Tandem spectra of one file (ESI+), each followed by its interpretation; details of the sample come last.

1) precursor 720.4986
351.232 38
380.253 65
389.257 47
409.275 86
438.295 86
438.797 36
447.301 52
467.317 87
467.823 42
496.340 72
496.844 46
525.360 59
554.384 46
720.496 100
Formula candidates: C41H71NO7P+ (73% of fragment height). Retention 9.5 min.

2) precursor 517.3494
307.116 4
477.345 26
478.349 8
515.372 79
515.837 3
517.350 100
Ion formula probably C29H50NaO6+. This ion alone may not settle the call. Retention 8.1 min.

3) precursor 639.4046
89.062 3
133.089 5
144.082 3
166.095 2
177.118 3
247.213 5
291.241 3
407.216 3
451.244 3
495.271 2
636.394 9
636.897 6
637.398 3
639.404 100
Ion formula probably C33H60NaO10+. This ion alone may not settle the call. Retention 6.9 min.

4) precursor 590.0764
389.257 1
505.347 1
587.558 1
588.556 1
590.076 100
Likely inorganic or metal-containing ion. Estimated probability 0.80. Retention 10.2 min.

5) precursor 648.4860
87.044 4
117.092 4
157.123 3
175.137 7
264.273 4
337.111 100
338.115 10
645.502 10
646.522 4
Formula candidates: C35H70NO7S+ (76% of fragment height). Retention 8.8 min.

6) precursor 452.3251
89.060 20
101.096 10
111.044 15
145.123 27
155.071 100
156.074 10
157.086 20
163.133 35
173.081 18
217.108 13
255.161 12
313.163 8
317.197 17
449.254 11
[M+NH4]+ of C22H42O8; best candidate, uncertain: Bis[2-(2-butoxyethoxy)ethyl] hexandioate, CCCCOCCOCCOC(=O)CCCCC(=O)OCCOCCOCCCC. Estimated probability 0.65. Retention 6.6 min.
Ranked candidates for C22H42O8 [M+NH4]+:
  Bis[2-(2-butoxyethoxy)ethyl] hexandioate, CCCCOCCOCCOC(=O)CCCCC(=O)OCCOCCOCCCC (0.65)
  bis[2-[2-(2-methylpropoxy)ethoxy]ethyl] hexanedioate, CC(C)COCCOCCOC(=O)CCCCC(=O)OCCOCCOCC(C)C (0.05)
  something else (0.30)
Peaks:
  217.108 = C10H17O5+
  173.081 = C8H13O4+
  163.133 = C8H19O3+
  157.086 = C8H13O3+
  155.071 = C8H11O3+
  145.123 = C8H17O2+
  111.044 = C6H7O2+
  101.096 = C6H13O+
  89.060 = C4H9O2+

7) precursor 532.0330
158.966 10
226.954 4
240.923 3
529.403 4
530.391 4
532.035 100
Likely inorganic or metal-containing ion. A better scan would help confirm this. Estimated probability 0.74. Retention 9.6 min.

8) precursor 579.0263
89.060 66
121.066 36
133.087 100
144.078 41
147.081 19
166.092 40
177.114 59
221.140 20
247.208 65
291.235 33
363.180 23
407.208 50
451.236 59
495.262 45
Low-mass fragments fit 89.060 C4H9O2+. Possible markers: 89.060 (polyethylene glycol unit). Retention 6.8 min.

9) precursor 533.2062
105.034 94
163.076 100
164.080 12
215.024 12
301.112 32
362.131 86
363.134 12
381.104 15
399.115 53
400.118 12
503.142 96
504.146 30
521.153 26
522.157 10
Ion formula probably C26H26FN8O4+. The call may need more than this one scan. Estimated probability 0.57. Retention 6.7 min.
Ranked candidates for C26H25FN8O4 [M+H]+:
  C#CCN(Cc1cc2c(=O)[nH]c(C)nc2cc1C)c1ccc(C(=O)NC(CCc2nn[nH]n2)C(=O)O)c(F)c1 (0.43)
  something else (0.57)

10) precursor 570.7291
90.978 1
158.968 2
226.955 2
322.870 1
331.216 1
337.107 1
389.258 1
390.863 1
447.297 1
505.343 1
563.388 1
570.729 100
Likely inorganic or metal-containing ion. Estimated probability 0.80. Retention 10.0 min.

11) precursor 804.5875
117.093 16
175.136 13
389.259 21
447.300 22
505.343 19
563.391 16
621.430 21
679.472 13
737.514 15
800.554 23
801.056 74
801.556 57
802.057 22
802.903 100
Low-mass fragments fit 117.093 C6H13O2+. Retention 9.9 min.

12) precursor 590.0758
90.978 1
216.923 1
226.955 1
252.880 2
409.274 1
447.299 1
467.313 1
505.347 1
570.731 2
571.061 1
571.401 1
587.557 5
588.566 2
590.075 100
Likely inorganic or metal-containing ion. A better scan would help confirm this. Estimated probability 0.77. Retention 10.2 min.

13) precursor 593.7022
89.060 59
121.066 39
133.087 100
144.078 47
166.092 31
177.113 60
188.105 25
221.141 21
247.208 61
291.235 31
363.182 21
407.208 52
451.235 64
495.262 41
Low-mass fragments fit 89.060 C4H9O2+. Possible markers: 89.060 (polyethylene glycol unit). Retention 6.8 min.

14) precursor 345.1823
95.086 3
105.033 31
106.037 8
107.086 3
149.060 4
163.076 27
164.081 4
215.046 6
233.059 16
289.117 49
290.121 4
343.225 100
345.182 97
Ion formula probably C15H31NaO5P+. A better scan would help confirm this. Retention 6.4 min.

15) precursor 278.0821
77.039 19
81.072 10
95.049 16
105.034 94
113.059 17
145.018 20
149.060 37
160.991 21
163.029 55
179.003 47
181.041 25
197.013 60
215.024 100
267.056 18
Unknown. Retention 6.4 min.

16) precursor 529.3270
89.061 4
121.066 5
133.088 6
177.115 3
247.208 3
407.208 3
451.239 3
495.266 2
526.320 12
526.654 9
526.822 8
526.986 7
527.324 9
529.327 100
Composition C26H51NaO7P+; not identified further. This ion alone may not settle the call. Retention 7.0 min.

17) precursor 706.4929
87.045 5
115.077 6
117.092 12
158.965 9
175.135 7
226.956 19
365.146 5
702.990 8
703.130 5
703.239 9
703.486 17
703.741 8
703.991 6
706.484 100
Low-mass fragments fit 117.092 C6H13O2+, 87.045 C4H7O2+. Retention 9.3 min.

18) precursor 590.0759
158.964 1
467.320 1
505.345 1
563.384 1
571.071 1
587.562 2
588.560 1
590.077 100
Likely inorganic or metal-containing ion. A better scan would help confirm this. Estimated probability 0.78. Retention 10.2 min.

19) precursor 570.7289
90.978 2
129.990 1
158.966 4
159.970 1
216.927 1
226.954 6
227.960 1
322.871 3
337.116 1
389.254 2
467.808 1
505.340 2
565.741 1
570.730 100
Likely inorganic or metal-containing ion. Estimated probability 0.80. Retention 9.9 min.

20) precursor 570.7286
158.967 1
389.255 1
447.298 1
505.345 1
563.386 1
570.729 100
Likely inorganic or metal-containing ion. A better scan would help confirm this. Estimated probability 0.73. Retention 10.1 min.

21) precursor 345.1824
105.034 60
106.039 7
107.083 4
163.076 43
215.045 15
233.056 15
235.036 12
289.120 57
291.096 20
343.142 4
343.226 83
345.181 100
C15H31NaO5P+; most likely C15H31O5P as [M+Na]+. No structure assigned. Class: Organic phosphonic acids and derivatives. A better scan would help confirm this. Estimated probability 0.71. Retention 6.5 min.
Ranked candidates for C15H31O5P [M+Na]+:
  butyl 3-dibutoxyphosphorylpropanoate, CCCCOC(=O)CCP(=O)(OCCCC)OCCCC (0.33)
  butyl 2-dibutoxyphosphorylpropanoate, CCCCOC(=O)C(C)P(=O)(OCCCC)OCCCC (0.05)
  something else (0.62)
Peaks:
  345.181 = precursor
  289.120 = C11H23NaO5P+ loss of C4H8
  233.056 = C7H15NaO5P+
  215.045 = C7H13NaO4P+
  163.076 = C10H11O2+
  105.034 = C7H5O+

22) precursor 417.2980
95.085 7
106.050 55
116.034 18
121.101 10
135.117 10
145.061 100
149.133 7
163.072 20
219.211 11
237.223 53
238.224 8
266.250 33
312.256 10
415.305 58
C21H41N2O6+; most likely C21H40N2O6 as [M+H]+. No structure assigned. A better scan would help confirm this. Estimated probability 0.76. Retention 6.2 min.
Ranked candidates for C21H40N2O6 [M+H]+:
  CCCCCCCCCCCCCC(O)CC(=O)NCC(=O)NC(CO)C(=O)O (in silico) (0.12)
  CC(C)CCCCCCCCCCC(O)CC(=O)NCC(=O)NC(CO)C(=O)O (in silico) (0.04)
  something else (0.84)
Peaks:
  312.256 = C18H34NO3+
  266.250 = C17H32NO+
  237.223 = C16H29O+
  219.211 = C16H27+
  163.072 = C5H11N2O4+
  149.133 = C11H17+
  145.061 = C5H9N2O3+
  135.117 = C10H15+
  121.101 = C9H13+
  116.034 = C4H6NO3+
  106.050 = C3H8NO3+
  95.085 = C7H11+

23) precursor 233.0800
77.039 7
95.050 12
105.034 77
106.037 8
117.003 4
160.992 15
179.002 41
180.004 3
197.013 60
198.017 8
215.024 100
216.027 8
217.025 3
Composition C11H14NaO4+; not identified further. This ion alone may not settle the call. Much of the strong signal is not assigned to this ion. Retention 6.6 min.

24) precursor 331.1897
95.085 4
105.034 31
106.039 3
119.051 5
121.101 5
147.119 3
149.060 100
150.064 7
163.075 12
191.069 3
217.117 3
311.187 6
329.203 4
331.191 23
[M+Na]+ of C18H28O4; best candidate, uncertain: 2-(2-heptoxyethoxy)ethyl benzoate, CCCCCCCOCCOCCOC(=O)c1ccccc1. Estimated probability 0.57. Retention 6.4 min.
Ranked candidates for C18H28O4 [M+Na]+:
  2-(2-heptoxyethoxy)ethyl benzoate, CCCCCCCOCCOCCOC(=O)c1ccccc1 (0.57)
  something else (0.43)
Peaks:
  331.191 = precursor
  163.075 = C10H11O2+
  149.060 = C9H9O2+
  121.101 = C9H13+
  119.051 = C8H7O+
  105.034 = C7H5O+

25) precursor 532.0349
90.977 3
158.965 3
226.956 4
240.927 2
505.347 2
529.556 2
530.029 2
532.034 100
Likely inorganic or metal-containing ion. A better scan would help confirm this. Estimated probability 0.62. Retention 9.6 min.

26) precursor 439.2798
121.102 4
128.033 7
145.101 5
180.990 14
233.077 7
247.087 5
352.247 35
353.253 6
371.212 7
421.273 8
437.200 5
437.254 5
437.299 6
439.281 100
C21H40N2NaO6+; most likely C21H40N2O6 as [M+Na]+. No structure assigned. This ion alone may not settle the call. Estimated probability 0.73. Retention 6.3 min.
Peaks:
  439.281 = precursor
  371.212 = C16H32N2NaO6+ loss of C5H8
  247.087 = C7H16N2NaO6+
  145.101 = C11H13+
  121.102 = C9H13+

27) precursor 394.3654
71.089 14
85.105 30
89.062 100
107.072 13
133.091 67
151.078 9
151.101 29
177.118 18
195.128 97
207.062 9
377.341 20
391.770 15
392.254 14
Ion formula probably C23H49NNaO2+. This ion alone may not settle the call. Much of the strong signal is not assigned to this ion. Retention 7.5 min.

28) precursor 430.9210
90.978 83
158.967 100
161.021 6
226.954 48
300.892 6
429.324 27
Likely inorganic or metal-containing ion. Estimated probability 0.80. Retention 9.8 min.

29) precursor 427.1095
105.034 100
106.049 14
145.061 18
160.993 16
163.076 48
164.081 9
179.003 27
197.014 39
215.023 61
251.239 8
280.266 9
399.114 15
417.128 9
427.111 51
Precursor loses CO to 399.114. Low-mass fragments fit 106.049 C3H8NO3+. Retention 6.5 min.

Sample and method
Species: Homo sapiens
Instrument: impact
Sample metadata: material: Urine; method: C18 RP-UHPLC, positive mode, Bruker Maxis Impact
Title: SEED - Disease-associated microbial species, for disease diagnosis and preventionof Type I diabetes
Keywords: SEED Grants, GNPS, Metabolomics, Type 1 Diabetes
